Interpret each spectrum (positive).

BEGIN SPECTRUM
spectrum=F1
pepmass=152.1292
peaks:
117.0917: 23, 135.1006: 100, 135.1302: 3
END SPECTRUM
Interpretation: C6H18NO3+; most likely C6H14O3 as [M+NH4]+. No structure assigned. This scan alone may not settle the call. Confidence 0.89. It comes off at 1.2 min.
Fragment ions: 117.0917 C6H13O2+ (loss of H2O + NH3); 135.1006 C6H15O3+ (loss of NH3)
Candidates for C6H14O3 [M+NH4]+, with the chance of each: 2-(2-Ethoxyethoxy)ethanol, CCOCCOCCO (0.25); 1,1'-oxydi-2-propanol, CC(O)COCC(C)O (0.05); 3-(3-hydroxypropoxy)propan-1-ol, OCCCOCCCO (0.04); something else (0.66)

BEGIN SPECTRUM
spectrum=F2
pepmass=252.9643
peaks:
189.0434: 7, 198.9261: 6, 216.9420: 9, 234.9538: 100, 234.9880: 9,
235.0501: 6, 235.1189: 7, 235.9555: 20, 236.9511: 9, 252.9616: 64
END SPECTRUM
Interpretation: Reads as inorganic or metal-containing ion. Confidence 0.80. It comes off at 1.1 min.

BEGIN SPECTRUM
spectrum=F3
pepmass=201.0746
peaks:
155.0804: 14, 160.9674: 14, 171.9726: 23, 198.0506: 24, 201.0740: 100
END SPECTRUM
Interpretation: Reads as inorganic or metal-containing ion. This scan alone may not settle the call. Confidence 0.76. It comes off at 1.0 min.

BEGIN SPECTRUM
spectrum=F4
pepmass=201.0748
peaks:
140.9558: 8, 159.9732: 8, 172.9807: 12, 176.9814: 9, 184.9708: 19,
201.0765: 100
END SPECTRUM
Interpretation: Reads as inorganic or metal-containing ion. This scan alone may not settle the call. Confidence 0.78. It comes off at 1.1 min.

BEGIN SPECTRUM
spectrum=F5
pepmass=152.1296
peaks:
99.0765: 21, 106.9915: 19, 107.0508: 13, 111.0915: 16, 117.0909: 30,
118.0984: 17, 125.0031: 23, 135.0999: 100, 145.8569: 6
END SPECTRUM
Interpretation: C6H18NO3+; most likely C6H14O3 as [M+NH4]+. No structure assigned. This scan alone may not settle the call. Confidence 0.91. It comes off at 1.2 min.
Fragment ions: 117.0909 C6H13O2+ (loss of H2O + NH3); 135.0999 C6H15O3+ (loss of NH3)
Candidates for C6H14O3 [M+NH4]+, with the chance of each: 1,1'-oxydi-2-propanol, CC(O)COCC(C)O (0.12); 2-(2-Ethoxyethoxy)ethanol, CCOCCOCCO (0.09); something else (0.79)

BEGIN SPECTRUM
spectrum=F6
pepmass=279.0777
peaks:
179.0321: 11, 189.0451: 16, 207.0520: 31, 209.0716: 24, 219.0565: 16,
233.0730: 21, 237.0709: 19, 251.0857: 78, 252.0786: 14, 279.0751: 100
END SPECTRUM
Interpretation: Ion formula probably C16H11N2O3+. This scan alone may not settle the call. It comes off at 0.9 min.

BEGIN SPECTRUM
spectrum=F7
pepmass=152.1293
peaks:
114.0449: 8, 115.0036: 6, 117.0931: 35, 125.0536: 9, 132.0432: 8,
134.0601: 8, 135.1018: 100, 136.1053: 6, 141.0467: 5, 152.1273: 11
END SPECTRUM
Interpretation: C6H18NO3+; most likely C6H14O3 as [M+NH4]+. No structure assigned. This scan alone may not settle the call. Confidence 0.76. It comes off at 0.9 min.
Fragment ions: 135.1018 C6H15O3+ (loss of NH3); 152.1273 C6H18NO3+ (precursor)
Candidates for C6H14O3 [M+NH4]+, with the chance of each: 1,1'-oxydi-2-propanol, CC(O)COCC(C)O (0.12); poly(propylene glycol) macromolecule, CC(O)COC(C)CO (0.09); 3-(3-hydroxypropoxy)propan-1-ol, OCCCOCCCO (0.05); something else (0.74)

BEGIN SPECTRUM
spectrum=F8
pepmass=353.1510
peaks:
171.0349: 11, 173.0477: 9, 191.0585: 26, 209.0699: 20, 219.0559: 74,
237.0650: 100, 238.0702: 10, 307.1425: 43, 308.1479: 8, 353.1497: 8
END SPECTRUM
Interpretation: Ion formula probably C20H21N2O4+. Confidence 0.71. It comes off at 0.8 min.
Fragment ions: 209.0699 C13H9N2O+; 237.0650 C14H9N2O2+; 307.1425 C19H19N2O2+ (loss of CH2O2); 353.1497 C20H21N2O4+ (precursor)

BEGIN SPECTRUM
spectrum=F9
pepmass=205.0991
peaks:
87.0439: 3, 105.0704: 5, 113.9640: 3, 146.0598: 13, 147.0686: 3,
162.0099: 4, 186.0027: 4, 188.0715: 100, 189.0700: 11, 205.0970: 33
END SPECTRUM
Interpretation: Tentatively Tryptophan, NC(Cc1c[nH]c2ccccc12)C(=O)O or a related isomer (C11H12N2O2, [M+H]+). This scan alone may not settle the call. Confidence 0.62. It comes off at 1.1 min.
Fragment ions: 105.0704 C8H9+; 146.0598 C9H8NO+ (loss of C2H5NO); 188.0715 C11H10NO2+ (loss of NH3); 205.0970 C11H13N2O2+ (precursor)
Candidates for C11H12N2O2 [M+H]+, with the chance of each: Tryptophan, NC(Cc1c[nH]c2ccccc12)C(=O)O (0.41); 2-(1H-indol-3-ylmethylamino)acetic acid, O=C(O)CNCc1c[nH]c2ccccc12 (0.09); something else (0.50)

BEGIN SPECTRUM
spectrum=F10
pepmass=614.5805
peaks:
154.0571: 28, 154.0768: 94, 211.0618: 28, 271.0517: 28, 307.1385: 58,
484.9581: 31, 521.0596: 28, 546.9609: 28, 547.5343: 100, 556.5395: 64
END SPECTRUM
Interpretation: Formula candidates: C41H76NO2+, score 0.11. It comes off at 1.0 min.

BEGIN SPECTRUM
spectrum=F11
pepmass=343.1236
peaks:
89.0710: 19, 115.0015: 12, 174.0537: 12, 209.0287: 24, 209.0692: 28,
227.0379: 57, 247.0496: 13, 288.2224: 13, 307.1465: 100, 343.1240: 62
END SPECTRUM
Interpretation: Losses from the precursor: HCl to 307.1465. Fragments with one fitting formula: 115.0015 C4H3O4+, 89.0710 C3H9N2O+. It comes off at 1.0 min.

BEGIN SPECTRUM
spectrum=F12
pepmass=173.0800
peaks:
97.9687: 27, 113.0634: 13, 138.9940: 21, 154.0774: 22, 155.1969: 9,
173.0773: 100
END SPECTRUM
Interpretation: Ion formula probably C6H14NaO4+. Another ion of the same compound would help confirm this. It comes off at 1.1 min.

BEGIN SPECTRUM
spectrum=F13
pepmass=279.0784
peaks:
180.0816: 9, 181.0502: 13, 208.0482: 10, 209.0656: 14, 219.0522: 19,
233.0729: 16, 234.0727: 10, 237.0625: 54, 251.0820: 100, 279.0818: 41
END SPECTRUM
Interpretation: Ion formula probably C16H11N2O3+. This scan alone may not settle the call. It comes off at 1.0 min.

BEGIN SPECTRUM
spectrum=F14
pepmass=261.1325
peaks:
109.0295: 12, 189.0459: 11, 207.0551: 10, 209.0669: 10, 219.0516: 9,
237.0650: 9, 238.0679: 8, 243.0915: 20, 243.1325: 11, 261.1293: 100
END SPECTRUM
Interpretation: Ion formula probably C10H22NaO6+. Another ion of the same compound would help confirm this. It comes off at 1.0 min.

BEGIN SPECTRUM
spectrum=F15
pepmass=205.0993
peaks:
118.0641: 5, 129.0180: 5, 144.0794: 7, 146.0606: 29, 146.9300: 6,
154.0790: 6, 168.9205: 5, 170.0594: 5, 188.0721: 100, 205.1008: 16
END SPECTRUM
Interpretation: [M+H]+ of C11H12N2O2, probably Tryptophan, NC(Cc1c[nH]c2ccccc12)C(=O)O. This scan alone may not settle the call. Confidence 0.70. It comes off at 1.1 min.
Fragment ions: 118.0641 C8H8N+ (loss of C3H5NO2); 144.0794 C10H10N+ (loss of CH3NO2); 146.0606 C9H8NO+ (loss of C2H5NO); 170.0594 C11H8NO+ (loss of H2O + NH3); 188.0721 C11H10NO2+ (loss of NH3)
Candidates for C11H12N2O2 [M+H]+, with the chance of each: Tryptophan, NC(Cc1c[nH]c2ccccc12)C(=O)O (0.70); something else (0.30)

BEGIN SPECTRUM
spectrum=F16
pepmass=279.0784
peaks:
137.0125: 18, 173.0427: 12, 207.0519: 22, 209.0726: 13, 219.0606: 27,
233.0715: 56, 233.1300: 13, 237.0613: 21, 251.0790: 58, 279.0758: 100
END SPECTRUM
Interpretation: Ion formula probably C16H11N2O3+. This scan alone may not settle the call. Confidence 0.73. It comes off at 0.9 min.
Fragment ions: 209.0726 C13H9N2O+ (loss of C3H2O2); 233.0715 C15H9N2O+ (loss of CH2O2); 251.0790 C15H11N2O2+ (loss of CO); 279.0758 C16H11N2O3+ (precursor)

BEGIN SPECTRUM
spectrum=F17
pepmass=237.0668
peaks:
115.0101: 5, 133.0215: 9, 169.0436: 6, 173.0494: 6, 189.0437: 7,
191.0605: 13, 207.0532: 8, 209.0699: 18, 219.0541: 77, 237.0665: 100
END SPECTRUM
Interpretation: C14H9N2O2+; most likely C14H8N2O2 as [M+H]+. No structure assigned. This scan alone may not settle the call. Confidence 0.85. It comes off at 0.9 min.
Fragment ions: 191.0605 C13H7N2+ (loss of CH2O2); 207.0532 C13H7N2O+ (loss of CH2O); 209.0699 C13H9N2O+ (loss of CO); 237.0665 C14H9N2O2+ (precursor)
Candidates for C14H8N2O2 [M+H]+, with the chance of each: O=c1[nH]c2cc3c4c(cccc4c2[nH]c1=O)C=C3 (0.22); O=c1ccc2nc(O)cc3c4ccccc4n1c23 (0.09); O=c1cccc(C#CC#Cc2cccc(=O)[nH]2)[nH]1 (0.07); something else (0.62)

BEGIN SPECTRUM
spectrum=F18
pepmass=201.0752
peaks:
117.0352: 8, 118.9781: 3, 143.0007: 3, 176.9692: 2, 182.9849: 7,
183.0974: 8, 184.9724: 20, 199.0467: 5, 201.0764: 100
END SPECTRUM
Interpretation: Reads as inorganic or metal-containing ion. This scan alone may not settle the call. Confidence 0.77. It comes off at 1.1 min.

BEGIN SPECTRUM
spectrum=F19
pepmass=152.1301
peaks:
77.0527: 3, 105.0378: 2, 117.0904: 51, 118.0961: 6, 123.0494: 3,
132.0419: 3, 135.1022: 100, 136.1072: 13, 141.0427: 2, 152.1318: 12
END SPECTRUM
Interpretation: C6H18NO3+; most likely C6H14O3 as [M+NH4]+. No structure assigned. This scan alone may not settle the call. Confidence 0.87. It comes off at 0.9 min.
Fragment ions: 117.0904 C6H13O2+ (loss of H2O + NH3); 135.1022 C6H15O3+ (loss of NH3)
Candidates for C6H14O3 [M+NH4]+, with the chance of each: 2-(2-Ethoxyethoxy)ethanol, CCOCCOCCO (0.22); 1,1'-oxydi-2-propanol, CC(O)COCC(C)O (0.05); 3-(3-hydroxypropoxy)propan-1-ol, OCCCOCCCO (0.04); something else (0.69)

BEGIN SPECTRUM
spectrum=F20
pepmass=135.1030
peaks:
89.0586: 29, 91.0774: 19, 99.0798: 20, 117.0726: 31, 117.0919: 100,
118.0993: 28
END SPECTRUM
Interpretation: C6H15O3+; most likely C6H14O3 as [M+H]+. No structure assigned. This scan alone may not settle the call. Confidence 0.78. It comes off at 0.8 min.
Fragment ions: 89.0586 C4H9O2+ (loss of C2H6O); 91.0774 C4H11O2+ (loss of C2H4O); 99.0798 C6H11O+ (loss of 2 H2O); 117.0919 C6H13O2+ (loss of H2O)
Candidates for C6H14O3 [M+H]+, with the chance of each: 3-methylpentane-1,2,4-triol, CC(O)C(C)C(O)CO (0.06); 1,1'-oxydi-2-propanol, CC(O)COCC(C)O (0.05); something else (0.89)

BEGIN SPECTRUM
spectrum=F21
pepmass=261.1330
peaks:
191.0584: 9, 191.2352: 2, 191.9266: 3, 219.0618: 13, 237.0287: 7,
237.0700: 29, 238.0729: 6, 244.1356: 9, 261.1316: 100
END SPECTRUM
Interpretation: Ion formula probably C10H22NaO6+. Another ion of the same compound would help confirm this. It comes off at 1.0 min.

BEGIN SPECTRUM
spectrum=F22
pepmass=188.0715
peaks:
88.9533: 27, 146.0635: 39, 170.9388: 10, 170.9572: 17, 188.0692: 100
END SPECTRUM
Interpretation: Ion formula C11H10NO2+; adduct and structure open. This scan alone may not settle the call. It comes off at 1.1 min.

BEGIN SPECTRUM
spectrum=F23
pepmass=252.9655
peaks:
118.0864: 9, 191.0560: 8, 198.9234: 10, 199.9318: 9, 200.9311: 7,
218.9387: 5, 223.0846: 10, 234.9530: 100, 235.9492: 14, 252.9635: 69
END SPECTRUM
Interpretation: Reads as inorganic or metal-containing ion. Confidence 0.80. It comes off at 1.1 min.

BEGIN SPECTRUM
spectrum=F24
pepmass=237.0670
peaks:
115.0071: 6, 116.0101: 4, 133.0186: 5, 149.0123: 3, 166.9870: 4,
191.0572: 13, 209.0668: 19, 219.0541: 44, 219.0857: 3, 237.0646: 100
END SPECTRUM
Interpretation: C14H9N2O2+; most likely C14H8N2O2 as [M+H]+. No structure assigned. This scan alone may not settle the call. Confidence 0.82. It comes off at 0.8 min.
Candidates for C14H8N2O2 [M+H]+, with the chance of each: O=c1[nH]c2cc3c4c(cccc4c2[nH]c1=O)C=C3 (0.22); O=c1ccc2nc(O)cc3c4ccccc4n1c23 (0.09); O=c1cccc(C#CC#Cc2cccc(=O)[nH]2)[nH]1 (0.07); something else (0.62)

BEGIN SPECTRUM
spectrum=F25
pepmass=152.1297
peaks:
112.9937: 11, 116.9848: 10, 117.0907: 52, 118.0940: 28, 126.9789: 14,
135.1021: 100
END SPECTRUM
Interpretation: C6H18NO3+; most likely C6H14O3 as [M+NH4]+. No structure assigned. Likely class: Organooxygen compounds. Confidence 0.79. It comes off at 1.1 min.
Fragment ions: 117.0907 C6H13O2+ (loss of H2O + NH3); 135.1021 C6H15O3+ (loss of NH3)
Candidates for C6H14O3 [M+NH4]+, with the chance of each: 1,1'-oxydi-2-propanol, CC(O)COCC(C)O (0.17); poly(propylene glycol) macromolecule, CC(O)COC(C)CO (0.12); 3-(3-hydroxypropoxy)propan-1-ol, OCCCOCCCO (0.07); something else (0.64)

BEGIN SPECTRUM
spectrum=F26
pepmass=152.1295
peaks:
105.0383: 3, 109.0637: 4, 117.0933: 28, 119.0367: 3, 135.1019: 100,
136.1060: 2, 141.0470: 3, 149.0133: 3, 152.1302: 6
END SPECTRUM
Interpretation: C6H18NO3+; most likely C6H14O3 as [M+NH4]+. No structure assigned. This scan alone may not settle the call. Confidence 0.90. It comes off at 0.9 min.
Fragment ions: 135.1019 C6H15O3+ (loss of NH3); 152.1302 C6H18NO3+ (precursor)
Candidates for C6H14O3 [M+NH4]+, with the chance of each: 2-(2-Ethoxyethoxy)ethanol, CCOCCOCCO (0.25); 1,1'-oxydi-2-propanol, CC(O)COCC(C)O (0.05); 3-(3-hydroxypropoxy)propan-1-ol, OCCCOCCCO (0.04); something else (0.66)

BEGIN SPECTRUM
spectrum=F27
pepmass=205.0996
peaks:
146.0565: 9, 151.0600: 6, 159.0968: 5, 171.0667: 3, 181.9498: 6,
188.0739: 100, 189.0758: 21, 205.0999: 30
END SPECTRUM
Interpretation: Ion formula probably C11H13N2O2+. This scan alone may not settle the call. It comes off at 1.1 min.

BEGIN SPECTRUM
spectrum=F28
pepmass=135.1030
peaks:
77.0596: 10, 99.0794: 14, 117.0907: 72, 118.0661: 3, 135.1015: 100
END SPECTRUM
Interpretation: C6H15O3+; most likely C6H14O3 as [M+H]+. No structure assigned. Confidence 0.84. It comes off at 0.9 min.
Fragment ions: 77.0596 C3H9O2+ (loss of C3H6O); 99.0794 C6H11O+ (loss of 2 H2O); 117.0907 C6H13O2+ (loss of H2O); 135.1015 C6H15O3+ (precursor)
Candidates for C6H14O3 [M+H]+, with the chance of each: 3-methylpentane-1,2,4-triol, CC(O)C(C)C(O)CO (0.07); 1,1'-oxydi-2-propanol, CC(O)COCC(C)O (0.06); something else (0.87)

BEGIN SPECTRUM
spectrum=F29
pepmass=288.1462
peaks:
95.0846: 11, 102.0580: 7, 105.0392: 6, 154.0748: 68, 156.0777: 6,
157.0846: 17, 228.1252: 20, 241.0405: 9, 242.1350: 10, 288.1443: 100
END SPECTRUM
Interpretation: Losses from the precursor: C2H4O2 to 228.1252. It comes off at 0.9 min.

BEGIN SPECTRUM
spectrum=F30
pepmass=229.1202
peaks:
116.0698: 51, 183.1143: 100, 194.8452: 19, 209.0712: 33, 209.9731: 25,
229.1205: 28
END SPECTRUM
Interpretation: Tentatively Pyroglutamylvaline, CC(C)C(NC(=O)C1CCC(=O)N1)C(=O)O or a related isomer (C10H16N2O4, [M+H]+). Likely class: Carboxylic acids and derivatives. This scan alone may not settle the call. Confidence 0.50. It comes off at 1.2 min.
Fragment ions: 116.0698 C5H10NO2+; 183.1143 C9H15N2O2+ (loss of CH2O2); 229.1205 C10H17N2O4+ (precursor)
Candidates for C10H16N2O4 [M+H]+, with the chance of each: Pyroglutamylvaline, CC(C)C(NC(=O)C1CCC(=O)N1)C(=O)O (0.19); Hydroxyprolyl-Proline, O=C(O)C1CCCN1C(=O)C1CC(O)CN1 (0.04); something else (0.77)

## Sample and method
Source: Homo sapiens
Instrument: maXis
Preparation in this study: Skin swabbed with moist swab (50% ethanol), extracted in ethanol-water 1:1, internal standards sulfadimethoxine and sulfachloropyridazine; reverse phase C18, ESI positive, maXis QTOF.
Clinical group: healthy
Material: facial skin swab
Extract: ethanol-water 1:1
Method: C18 reverse phase, ESI positive, maXis
Dataset: Shiseido skin samples
